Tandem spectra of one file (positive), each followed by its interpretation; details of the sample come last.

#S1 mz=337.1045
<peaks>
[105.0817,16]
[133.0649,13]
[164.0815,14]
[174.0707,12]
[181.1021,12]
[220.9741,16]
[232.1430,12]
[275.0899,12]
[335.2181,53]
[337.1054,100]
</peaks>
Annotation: Best ion formula, uncertain: C20H17O5+. This scan alone may not settle the call. It comes off at 232 s.

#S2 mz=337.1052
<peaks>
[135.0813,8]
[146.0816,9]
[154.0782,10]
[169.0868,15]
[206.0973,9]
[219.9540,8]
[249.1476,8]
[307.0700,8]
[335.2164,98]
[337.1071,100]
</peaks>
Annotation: Best ion formula, uncertain: C20H17O5+. This scan alone may not settle the call. It comes off at 270 s.

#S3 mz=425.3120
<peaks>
[115.0770,17]
[117.0905,47] = C6H13O2+
[175.1345,91] = C9H19O3+
[176.1347,17]
[233.1736,39] = C12H25O4+ (C9H20O4 lost)
[251.1923,15]
[278.1515,14]
[291.2144,15]
[343.1792,18]
[425.3126,100] = C21H45O8+ precursor
</peaks>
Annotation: [M+H]+ of C21H44O8, probably PPG (7), CC(O)COC(C)COC(C)COC(C)COC(C)COC(C)COC(C)CO. Class: Organooxygen compounds. Estimated probability 0.85. It comes off at 259 s.
Ranked candidates for C21H44O8 [M+H]+: PPG (7), CC(O)COC(C)COC(C)COC(C)COC(C)COC(C)COC(C)CO, p=0.85 | something else, p=0.15

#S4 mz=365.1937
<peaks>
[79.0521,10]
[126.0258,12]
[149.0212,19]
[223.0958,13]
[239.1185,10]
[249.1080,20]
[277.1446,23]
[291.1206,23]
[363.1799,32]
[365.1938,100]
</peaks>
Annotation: Best ion formula, uncertain: C18H30NaO6+. It comes off at 254 s.

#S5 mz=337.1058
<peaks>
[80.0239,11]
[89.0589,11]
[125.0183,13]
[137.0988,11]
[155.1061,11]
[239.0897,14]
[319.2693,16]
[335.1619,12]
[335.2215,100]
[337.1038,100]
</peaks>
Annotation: Low-mass fragments fit 89.0589 C4H9O2+. No confident formula. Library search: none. It comes off at 266 s.

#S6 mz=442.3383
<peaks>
[117.0900,34] = C6H13O2+
[139.0086,11]
[175.1322,43] = C9H19O3+
[233.1771,19] = C15H23NO+•
[291.2232,11]
[309.2267,23] = C15H33O6+ (C6H15NO2 lost)
[425.2201,11]
[425.3127,100] = C21H45O8+ (NH3 lost)
[426.3185,31]
[442.3365,24] = C21H48NO8+ precursor
</peaks>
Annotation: Best ion formula, uncertain: C21H48NO8+. Another ion of the same compound would help confirm this. Estimated probability 0.68. It comes off at 258 s.

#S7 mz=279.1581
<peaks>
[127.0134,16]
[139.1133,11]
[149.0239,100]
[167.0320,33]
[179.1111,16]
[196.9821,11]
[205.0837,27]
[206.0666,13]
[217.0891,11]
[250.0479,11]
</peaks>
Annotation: Ion C16H23O4+, likely [M+H]+ of C16H22O4; structure open. Some main peaks are unassigned, so the spectrum may be mixed. It comes off at 246 s.

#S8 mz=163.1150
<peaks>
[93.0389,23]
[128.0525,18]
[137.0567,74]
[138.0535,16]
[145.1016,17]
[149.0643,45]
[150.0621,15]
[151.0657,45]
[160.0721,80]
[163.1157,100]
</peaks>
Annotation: No confident formula. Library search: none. It comes off at 238 s.

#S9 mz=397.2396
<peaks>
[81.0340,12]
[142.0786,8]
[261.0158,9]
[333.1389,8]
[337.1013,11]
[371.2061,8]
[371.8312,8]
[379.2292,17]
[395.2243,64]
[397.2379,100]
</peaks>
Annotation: Losses from the precursor: H2O to 379.2292. No confident formula. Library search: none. It comes off at 287 s.

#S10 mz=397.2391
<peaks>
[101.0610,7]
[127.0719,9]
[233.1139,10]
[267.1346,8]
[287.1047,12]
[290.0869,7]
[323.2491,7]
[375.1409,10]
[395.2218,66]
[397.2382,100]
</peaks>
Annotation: Low-mass fragments fit 101.0610 C5H9O2+. No confident formula. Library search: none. It comes off at 281 s.

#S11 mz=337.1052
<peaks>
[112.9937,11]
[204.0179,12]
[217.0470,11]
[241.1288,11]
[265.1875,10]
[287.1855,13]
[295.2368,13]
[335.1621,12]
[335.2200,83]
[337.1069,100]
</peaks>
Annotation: No confident formula. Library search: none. It comes off at 279 s.

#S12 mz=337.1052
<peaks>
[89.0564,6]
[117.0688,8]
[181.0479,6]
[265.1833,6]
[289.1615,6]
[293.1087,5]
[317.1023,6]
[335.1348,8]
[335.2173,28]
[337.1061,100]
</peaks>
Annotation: Best ion formula, uncertain: C20H17O5+. This scan alone may not settle the call. It comes off at 267 s.

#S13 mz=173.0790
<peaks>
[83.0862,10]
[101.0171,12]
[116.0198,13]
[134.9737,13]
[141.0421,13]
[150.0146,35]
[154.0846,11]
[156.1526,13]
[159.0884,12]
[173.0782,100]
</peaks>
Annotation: No confident formula. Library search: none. It comes off at 234 s.

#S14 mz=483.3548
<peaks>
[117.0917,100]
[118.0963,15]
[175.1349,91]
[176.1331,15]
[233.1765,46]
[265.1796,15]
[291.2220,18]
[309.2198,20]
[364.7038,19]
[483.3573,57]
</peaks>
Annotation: [M+H]+ of C24H50O9, probably PPG (8), CC(O)COC(C)COC(C)COC(C)COC(C)COC(C)COC(C)COC(C)CO. Some main peaks are unassigned, so the spectrum may be mixed. It comes off at 291 s.

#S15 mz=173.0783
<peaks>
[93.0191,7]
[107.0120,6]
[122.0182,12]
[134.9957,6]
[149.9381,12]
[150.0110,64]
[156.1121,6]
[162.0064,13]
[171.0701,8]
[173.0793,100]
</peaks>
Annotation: Best ion formula, uncertain: C6H14NaO4+. The call may need more than this one scan. Some main peaks are unassigned, so the spectrum may be mixed. It comes off at 215 s.

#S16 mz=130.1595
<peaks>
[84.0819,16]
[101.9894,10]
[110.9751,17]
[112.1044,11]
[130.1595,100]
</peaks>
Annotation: Best ion formula, uncertain: C8H20N+. It comes off at 249 s.

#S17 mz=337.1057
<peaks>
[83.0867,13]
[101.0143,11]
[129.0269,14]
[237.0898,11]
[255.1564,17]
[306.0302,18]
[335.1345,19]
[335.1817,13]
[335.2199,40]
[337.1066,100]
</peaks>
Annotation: Best ion formula, uncertain: C20H17O5+. This scan alone may not settle the call. It comes off at 234 s.

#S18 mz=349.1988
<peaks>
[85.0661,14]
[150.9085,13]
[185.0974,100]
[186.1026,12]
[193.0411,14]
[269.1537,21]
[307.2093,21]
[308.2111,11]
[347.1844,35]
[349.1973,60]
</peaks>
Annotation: Low-mass fragments fit 85.0661 C5H9O+. Ranked ion formulas (unconfirmed): C15H29N2O7+ (42% of fragment height). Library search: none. It comes off at 221 s.

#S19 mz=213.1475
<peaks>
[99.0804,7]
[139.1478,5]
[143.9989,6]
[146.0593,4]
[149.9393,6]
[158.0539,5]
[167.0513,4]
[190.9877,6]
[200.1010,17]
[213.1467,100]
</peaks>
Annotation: Losses from the precursor: C2H2O3 to 139.1478. Low-mass fragments fit 139.1478 C10H19+. No confident formula. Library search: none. It comes off at 235 s.

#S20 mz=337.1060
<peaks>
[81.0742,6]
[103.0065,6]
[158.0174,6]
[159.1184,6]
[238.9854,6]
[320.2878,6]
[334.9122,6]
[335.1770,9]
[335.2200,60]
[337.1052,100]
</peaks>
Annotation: Best ion formula, uncertain: C20H17O5+. This scan alone may not settle the call. It comes off at 263 s.

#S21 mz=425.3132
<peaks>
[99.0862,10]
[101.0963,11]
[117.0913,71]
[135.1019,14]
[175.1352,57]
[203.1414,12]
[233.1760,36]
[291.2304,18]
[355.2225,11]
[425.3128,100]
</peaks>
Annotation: Tentatively PPG (7), CC(O)COC(C)COC(C)COC(C)COC(C)COC(C)COC(C)CO (C21H44O8, [M+H]+). It comes off at 260 s.

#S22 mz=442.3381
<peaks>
[117.0905,41] = C6H13O2+
[175.1336,35] = C9H19O3+
[232.9618,5]
[233.1771,14] = C15H23NO+•
[251.1997,6]
[338.8504,5]
[425.2539,7]
[425.3119,100] = C21H45O8+ (NH3 lost)
[426.3170,28]
[442.3408,37] = C21H48NO8+ precursor
</peaks>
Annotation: Best ion formula, uncertain: C21H48NO8+. Another ion of the same compound would help confirm this. Estimated probability 0.71. It comes off at 260 s.

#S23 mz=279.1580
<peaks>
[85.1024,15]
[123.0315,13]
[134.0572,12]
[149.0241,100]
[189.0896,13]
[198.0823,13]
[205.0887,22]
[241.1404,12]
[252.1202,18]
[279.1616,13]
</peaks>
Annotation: Tentatively Dibutyl phthalate, CCCCOC(=O)c1ccccc1C(=O)OCCCC or a related isomer (C16H22O4, [M+H]+). It comes off at 274 s.

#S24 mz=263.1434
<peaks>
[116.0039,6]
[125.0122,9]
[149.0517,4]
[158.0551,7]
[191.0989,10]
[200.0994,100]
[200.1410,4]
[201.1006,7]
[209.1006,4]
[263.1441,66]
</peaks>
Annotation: Ranked ion formulas (unconfirmed): C11H23N2O3S+ (61% of fragment height). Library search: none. It comes off at 218 s.

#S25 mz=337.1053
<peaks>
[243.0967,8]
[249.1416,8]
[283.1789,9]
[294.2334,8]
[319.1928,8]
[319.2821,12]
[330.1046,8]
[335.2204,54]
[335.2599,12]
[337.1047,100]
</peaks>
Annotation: Best ion formula, uncertain: C20H17O5+. This scan alone may not settle the call. It comes off at 268 s.

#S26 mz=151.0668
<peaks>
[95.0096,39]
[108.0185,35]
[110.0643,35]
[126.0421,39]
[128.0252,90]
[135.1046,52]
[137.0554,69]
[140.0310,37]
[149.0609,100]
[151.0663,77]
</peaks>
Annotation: No confident formula. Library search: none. It comes off at 248 s.

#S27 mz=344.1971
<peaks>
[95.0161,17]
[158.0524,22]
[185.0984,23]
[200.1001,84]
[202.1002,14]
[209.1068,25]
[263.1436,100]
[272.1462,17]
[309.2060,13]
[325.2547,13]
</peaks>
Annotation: No confident formula. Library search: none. It comes off at 243 s.

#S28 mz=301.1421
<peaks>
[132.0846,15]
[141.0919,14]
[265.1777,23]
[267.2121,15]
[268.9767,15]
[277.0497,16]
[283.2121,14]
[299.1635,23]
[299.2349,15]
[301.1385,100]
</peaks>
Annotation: Low-mass fragments fit 141.0919 C8H13O2+. No confident formula. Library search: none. It comes off at 245 s.

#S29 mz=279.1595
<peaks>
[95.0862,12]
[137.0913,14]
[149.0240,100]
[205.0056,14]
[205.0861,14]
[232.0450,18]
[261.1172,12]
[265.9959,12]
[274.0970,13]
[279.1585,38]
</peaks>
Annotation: Ion C16H23O4+, likely [M+H]+ of C16H22O4; structure open. It comes off at 239 s.

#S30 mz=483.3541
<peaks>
[117.0907,100] = C6H13O2+
[175.1325,22] = C9H19O3+
[176.1368,7]
[179.0970,6]
[233.1742,18] = C12H25O4+
[234.0539,8]
[284.0699,8]
[291.2199,14]
[309.2192,9]
[483.3483,36] = C24H51O9+ precursor
</peaks>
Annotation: [M+H]+ of C24H50O9, probably PPG (8), CC(O)COC(C)COC(C)COC(C)COC(C)COC(C)COC(C)COC(C)CO. Class: Organooxygen compounds. Estimated probability 0.85. It comes off at 290 s.
Ranked candidates for C24H50O9 [M+H]+: PPG (8), CC(O)COC(C)COC(C)COC(C)COC(C)COC(C)COC(C)COC(C)CO, p=0.85 | CC(O)COC(C)COC(C)COC(C)COCC(C)OCC(C)OCC(C)OCC(C)O, p=0.05 | something else, p=0.10

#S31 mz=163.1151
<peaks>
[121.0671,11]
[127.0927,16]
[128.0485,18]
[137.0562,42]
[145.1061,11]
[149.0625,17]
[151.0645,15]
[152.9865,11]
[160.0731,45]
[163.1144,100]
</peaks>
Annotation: Best ion formula, uncertain: C8H19OS+. The call may need more than this one scan. It comes off at 239 s.

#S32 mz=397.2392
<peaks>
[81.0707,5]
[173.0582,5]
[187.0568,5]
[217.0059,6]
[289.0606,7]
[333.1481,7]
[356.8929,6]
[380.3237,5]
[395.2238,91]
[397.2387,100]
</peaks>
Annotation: Best ion formula, uncertain: C26H29N4+. It comes off at 292 s.

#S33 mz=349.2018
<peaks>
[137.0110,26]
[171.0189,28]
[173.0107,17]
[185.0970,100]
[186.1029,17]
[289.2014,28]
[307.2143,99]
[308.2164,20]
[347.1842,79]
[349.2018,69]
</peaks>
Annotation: Best ion formula, uncertain: C20H29O5+. Some main peaks are unassigned, so the spectrum may be mixed. It comes off at 218 s.

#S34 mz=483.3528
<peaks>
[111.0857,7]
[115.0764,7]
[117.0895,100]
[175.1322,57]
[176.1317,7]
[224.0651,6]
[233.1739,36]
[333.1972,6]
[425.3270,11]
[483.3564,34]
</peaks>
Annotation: The ion is C24H51O9+. It comes off at 292 s.

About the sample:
Acquired on: maXis
Run type: blank
Project: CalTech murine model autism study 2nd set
